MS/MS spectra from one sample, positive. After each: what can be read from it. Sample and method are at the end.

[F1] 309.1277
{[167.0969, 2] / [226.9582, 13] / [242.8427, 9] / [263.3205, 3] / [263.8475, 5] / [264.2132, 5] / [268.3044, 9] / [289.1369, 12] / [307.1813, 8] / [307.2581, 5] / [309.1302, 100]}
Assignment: Best ion formula, uncertain: C14H22NaO6+. Another ion of the same compound would help confirm this. Observed at 9.9 min.

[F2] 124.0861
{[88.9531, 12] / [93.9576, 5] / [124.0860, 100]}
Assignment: Best ion formula, uncertain: C6H10N3+. This scan alone may not settle the call. Observed at 10.0 min.

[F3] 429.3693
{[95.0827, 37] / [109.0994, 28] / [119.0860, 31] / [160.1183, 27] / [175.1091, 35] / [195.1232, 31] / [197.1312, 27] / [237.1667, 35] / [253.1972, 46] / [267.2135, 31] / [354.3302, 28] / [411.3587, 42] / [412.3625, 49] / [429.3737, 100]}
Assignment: Best ion formula, uncertain: C29H49O2+. This scan alone may not settle the call. Much of the strong signal is not assigned to this ion. Observed at 8.6 min.

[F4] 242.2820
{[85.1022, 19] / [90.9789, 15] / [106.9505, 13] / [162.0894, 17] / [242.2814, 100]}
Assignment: Best ion formula, uncertain: C16H36N+. Observed at 10.0 min.

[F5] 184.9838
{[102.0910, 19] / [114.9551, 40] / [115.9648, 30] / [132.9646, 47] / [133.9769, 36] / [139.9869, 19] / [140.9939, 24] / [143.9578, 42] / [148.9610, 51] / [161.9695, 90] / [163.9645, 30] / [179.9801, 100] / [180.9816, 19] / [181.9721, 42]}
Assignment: Likely inorganic or metal-containing ion. Observed at 10.0 min.

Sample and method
Sample origin: Homo sapiens
Mass spectrometer: maXis
Time: Week 3
Method: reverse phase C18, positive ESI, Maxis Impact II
Material: skin swab, lower back
Clinical group: healthy
Study: Lululemon clothes study
MassIVE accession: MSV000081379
